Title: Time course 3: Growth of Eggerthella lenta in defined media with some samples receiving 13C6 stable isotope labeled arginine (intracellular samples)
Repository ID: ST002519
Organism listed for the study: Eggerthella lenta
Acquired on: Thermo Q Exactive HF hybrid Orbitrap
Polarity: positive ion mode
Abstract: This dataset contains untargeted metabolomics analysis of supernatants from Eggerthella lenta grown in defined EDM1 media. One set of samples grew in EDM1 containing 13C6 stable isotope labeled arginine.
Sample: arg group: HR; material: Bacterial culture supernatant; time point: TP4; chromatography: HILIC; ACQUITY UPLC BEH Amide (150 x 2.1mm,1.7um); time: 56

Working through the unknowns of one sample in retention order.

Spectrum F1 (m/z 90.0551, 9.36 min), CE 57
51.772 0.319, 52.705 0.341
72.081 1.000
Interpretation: Composition C3H8NO2+; not identified further. This scan alone may not settle the call. Much of the strong signal is not assigned to this ion.

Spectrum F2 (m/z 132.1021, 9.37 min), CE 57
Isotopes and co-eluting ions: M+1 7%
69.070 0.038, 86.097 1.000 <C5H12N+ (loss of CH2O2)>
110.941 0.018, 115.054 0.016
Interpretation: Ion C6H14NO2+, likely [M+H]+ of C6H13NO2; structure open. Class: Carboxylic acids and derivatives. (p = 0.85).
Chance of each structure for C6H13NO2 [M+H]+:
  0.30 Norleucine, CCCCC(N)C(=O)O
  0.11 Leucine, CC(C)CC(N)C(=O)O
  0.59 none of these

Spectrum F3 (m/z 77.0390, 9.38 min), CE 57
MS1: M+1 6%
50.015 0.279 <C4H2+•>, 51.023 1.000 <C4H3+ (loss of C2H2)>
53.003 0.026, 53.039 0.278
55.018 0.012, 65.002 0.012
67.055 0.017, 77.039 0.368 <precursor>
Interpretation: Best ion formula, uncertain: C6H5+. May be an in-source fragment. (p = 0.67)

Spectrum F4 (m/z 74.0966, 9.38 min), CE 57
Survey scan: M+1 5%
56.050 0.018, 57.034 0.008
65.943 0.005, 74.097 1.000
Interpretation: Composition C4H12N+; not identified further. This scan alone may not settle the call.

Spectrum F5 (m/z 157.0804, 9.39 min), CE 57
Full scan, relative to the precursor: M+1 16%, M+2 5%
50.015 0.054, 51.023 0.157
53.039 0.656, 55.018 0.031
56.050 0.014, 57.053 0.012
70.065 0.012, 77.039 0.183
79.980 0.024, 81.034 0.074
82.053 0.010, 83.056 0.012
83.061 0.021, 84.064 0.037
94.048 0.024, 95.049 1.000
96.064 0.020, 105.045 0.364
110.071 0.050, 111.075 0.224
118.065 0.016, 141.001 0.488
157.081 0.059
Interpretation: Composition C6H10N3O2+; not identified further. The selected precursor is its M+1 isotope peak.

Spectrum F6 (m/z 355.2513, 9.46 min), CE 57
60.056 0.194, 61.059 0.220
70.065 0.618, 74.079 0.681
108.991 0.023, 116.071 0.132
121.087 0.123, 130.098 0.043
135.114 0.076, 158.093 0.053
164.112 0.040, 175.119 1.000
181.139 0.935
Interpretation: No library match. No formula scored well. Fragments with one fitting formula: 116.071 C5H10NO2+, 70.065 C4H8N+.

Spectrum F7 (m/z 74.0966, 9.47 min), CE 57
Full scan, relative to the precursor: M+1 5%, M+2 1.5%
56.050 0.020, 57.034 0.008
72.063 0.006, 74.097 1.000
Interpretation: Best ion formula, uncertain: C4H12N+.

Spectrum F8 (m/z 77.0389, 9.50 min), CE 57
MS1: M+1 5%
50.015 0.313 <C4H2+•>, 51.023 1.000 <C4H3+ (loss of C2H2)>
53.002 0.026, 53.039 0.279
55.018 0.012, 67.055 0.017
77.039 0.361 <precursor>
Interpretation: Composition C6H5+; not identified further. May be an in-source fragment. (p = 0.91)

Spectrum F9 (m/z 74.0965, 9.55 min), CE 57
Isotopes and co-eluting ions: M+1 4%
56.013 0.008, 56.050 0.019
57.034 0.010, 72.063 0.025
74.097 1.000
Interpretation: Composition C4H12N+; not identified further. This scan alone may not settle the call.

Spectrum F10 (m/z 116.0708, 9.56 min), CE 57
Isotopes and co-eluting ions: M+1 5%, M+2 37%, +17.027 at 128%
70.065 1.000 <C4H8N+ (loss of CH2O2)>, 71.069 0.011
116.071 0.125 <precursor>
Interpretation: Composition C5H10NO2+; not identified further. Class: Carboxylic acids and derivatives. May be an in-source fragment. (p = 1.00)

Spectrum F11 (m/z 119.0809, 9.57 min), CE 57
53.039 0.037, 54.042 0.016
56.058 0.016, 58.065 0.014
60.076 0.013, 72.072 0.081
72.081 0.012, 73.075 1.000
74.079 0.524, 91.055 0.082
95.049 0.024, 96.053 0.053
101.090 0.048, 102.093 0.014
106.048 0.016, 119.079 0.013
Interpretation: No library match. No formula scored well. Precursor loses CH2O2 to 73.075. The spectrum may be mixed.

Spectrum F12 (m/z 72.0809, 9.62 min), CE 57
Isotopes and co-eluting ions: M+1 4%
53.039 0.043, 55.055 1.000 <C4H7+ (loss of NH3)>
56.050 0.102 <C3H6N+ (loss of CH4)>, 57.058 0.406
72.081 0.937 <precursor>
Interpretation: Ion C4H10N+, likely [M+H]+ of C4H9N; structure open. (p = 0.91).
Chance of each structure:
  0.42 Pyrrolidine, C1CCNC1 as [M+H]+
  0.05 1-amino-2-methylpropan-2-ol, CC(C)(O)CN as [M+H-H2O]+
  0.53 none of these

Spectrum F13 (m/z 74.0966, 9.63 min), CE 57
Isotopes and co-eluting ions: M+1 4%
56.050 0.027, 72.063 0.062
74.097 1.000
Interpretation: Composition C4H12N+; not identified further.

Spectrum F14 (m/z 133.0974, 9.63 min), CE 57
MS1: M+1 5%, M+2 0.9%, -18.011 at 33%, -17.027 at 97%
70.065 1.000 <C4H8N+ (loss of CH5NO2)>, 87.100 0.026
115.086 0.016, 116.071 0.150 <C5H10NO2+ (loss of NH3)>
Interpretation: Likely Ornithine, NCCCC(N)C(=O)O (C5H12N2O2, [M+H]+). Class: Carboxylic acids and derivatives. (p = 0.83).
Chance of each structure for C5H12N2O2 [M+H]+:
  0.83 Ornithine, NCCCC(N)C(=O)O
  0.17 none of these

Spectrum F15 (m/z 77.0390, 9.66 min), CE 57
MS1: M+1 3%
50.015 0.288 <C4H2+•>, 51.023 1.000 <C4H3+ (loss of C2H2)>
53.003 0.030, 53.039 0.285
55.018 0.010, 65.002 0.014
67.054 0.018, 77.039 0.427 <precursor>
Interpretation: [M+H-H2O]+ of C6H6O; best candidate, uncertain: Phenol, Oc1ccccc1. (p = 0.67).
Chance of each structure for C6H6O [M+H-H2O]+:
  0.67 Phenol, Oc1ccccc1
  0.33 none of these

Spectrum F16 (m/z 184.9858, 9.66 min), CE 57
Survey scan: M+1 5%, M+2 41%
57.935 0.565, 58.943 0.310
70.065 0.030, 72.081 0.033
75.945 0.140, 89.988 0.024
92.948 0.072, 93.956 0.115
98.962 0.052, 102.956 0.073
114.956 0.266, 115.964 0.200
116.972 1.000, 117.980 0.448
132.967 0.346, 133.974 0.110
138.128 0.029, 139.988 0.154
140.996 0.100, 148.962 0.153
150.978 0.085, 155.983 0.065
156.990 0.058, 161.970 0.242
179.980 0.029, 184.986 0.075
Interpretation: Reads as inorganic or metal-containing ion. (p = 0.80)

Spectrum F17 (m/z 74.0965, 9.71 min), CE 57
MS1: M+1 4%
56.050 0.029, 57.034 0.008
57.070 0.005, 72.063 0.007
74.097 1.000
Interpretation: Composition C4H12N+; not identified further.

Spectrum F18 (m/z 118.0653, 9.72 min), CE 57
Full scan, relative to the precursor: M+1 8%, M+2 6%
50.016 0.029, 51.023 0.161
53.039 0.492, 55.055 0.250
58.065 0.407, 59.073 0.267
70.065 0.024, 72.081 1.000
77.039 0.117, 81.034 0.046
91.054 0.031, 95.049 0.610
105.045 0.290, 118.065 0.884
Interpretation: Composition C8H8N+; not identified further.

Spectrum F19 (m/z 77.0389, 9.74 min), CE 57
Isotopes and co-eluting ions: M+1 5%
50.015 0.275 <C4H2+•>, 51.023 1.000 <C4H3+ (loss of C2H2)>
53.002 0.032, 53.039 0.259
55.018 0.015, 65.002 0.015
67.054 0.016, 77.039 0.355 <precursor>
Interpretation: Best ion formula, uncertain: C6H5+. May be an in-source fragment. (p = 0.67)
